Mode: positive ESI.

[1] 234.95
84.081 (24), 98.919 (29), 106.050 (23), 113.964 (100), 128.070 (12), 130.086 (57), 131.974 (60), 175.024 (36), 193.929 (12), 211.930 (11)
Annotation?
Reads as inorganic or metal-containing ion. This scan alone may not settle the call. (p = 0.78). Elutes at 0.5 min.

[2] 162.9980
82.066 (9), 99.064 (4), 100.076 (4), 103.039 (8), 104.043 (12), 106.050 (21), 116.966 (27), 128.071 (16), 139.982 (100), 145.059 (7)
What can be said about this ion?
Reads as inorganic or metal-containing ion. (p = 0.80). Elutes at 0.5 min.

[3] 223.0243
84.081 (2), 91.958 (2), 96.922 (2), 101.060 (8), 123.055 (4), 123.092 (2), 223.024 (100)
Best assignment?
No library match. Formula: undetermined. Elutes at 0.5 min.

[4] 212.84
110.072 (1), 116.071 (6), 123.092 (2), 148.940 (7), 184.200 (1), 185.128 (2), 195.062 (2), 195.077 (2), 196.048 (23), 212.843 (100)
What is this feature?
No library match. Formula: undetermined. Elutes at 0.5 min.

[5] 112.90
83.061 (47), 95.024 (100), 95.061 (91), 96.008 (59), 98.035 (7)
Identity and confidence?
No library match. Formula: undetermined. Elutes at 0.5 min.

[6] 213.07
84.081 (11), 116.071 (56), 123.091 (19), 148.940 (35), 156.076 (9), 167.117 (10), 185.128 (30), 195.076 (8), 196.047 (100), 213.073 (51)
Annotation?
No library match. Formula: undetermined. By mass alone: 123.091 C7H11N2+, 84.081 C5H10N+. Elutes at 0.5 min.

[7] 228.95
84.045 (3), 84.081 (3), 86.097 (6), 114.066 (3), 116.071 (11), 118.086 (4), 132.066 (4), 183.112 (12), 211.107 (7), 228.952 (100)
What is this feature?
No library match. Formula: undetermined. Elutes at 0.5 min.

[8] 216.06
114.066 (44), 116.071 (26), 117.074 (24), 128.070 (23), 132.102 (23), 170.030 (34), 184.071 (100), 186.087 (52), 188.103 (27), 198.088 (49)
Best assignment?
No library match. Formula: undetermined. By mass alone: 116.071 C5H10NO2+, 114.066 C4H8N3O+. Elutes at 0.5 min.

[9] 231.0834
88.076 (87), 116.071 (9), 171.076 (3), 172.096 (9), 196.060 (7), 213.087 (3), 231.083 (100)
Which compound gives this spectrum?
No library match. Formula: undetermined. Elutes at 0.5 min.

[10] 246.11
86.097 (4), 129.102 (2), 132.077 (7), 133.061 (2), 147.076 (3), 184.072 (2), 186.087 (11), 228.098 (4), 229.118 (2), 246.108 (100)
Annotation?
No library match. Formula: undetermined. By mass alone: 147.076 C5H11N2O3+, 129.102 C6H13N2O+, 86.097 C5H12N+. Elutes at 0.5 min.

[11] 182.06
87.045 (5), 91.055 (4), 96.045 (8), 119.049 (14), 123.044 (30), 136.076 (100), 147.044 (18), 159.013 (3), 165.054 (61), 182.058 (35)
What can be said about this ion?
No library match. Formula: undetermined. By mass alone: 87.045 C4H7O2+. Elutes at 0.5 min.

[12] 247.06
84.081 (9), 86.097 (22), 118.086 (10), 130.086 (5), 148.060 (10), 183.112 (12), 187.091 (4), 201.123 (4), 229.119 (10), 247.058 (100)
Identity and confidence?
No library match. Formula: undetermined. By mass alone: 118.086 C5H12NO2+, 86.097 C5H12N+, 84.081 C5H10N+. Commonly read as 86.097 (leucine or isoleucine immonium), 84.081 (lysine or pipecolate immonium), though other structures fit. Elutes at 0.6 min.

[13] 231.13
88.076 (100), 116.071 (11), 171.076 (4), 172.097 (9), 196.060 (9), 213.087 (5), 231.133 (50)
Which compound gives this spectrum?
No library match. Formula: undetermined. Elutes at 0.6 min.

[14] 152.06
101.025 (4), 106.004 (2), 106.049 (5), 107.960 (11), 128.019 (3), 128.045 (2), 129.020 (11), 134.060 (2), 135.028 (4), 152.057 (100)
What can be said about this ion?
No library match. Formula: undetermined. Elutes at 0.6 min.

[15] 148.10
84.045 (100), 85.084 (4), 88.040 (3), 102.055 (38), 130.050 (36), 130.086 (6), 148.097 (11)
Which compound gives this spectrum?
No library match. Formula: undetermined. Elutes at 0.6 min.

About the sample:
Organism: Homo sapiens
MS platform: Q Exactive
Method: Q Exactive
Material: feces
Project: AMG SeedGrant
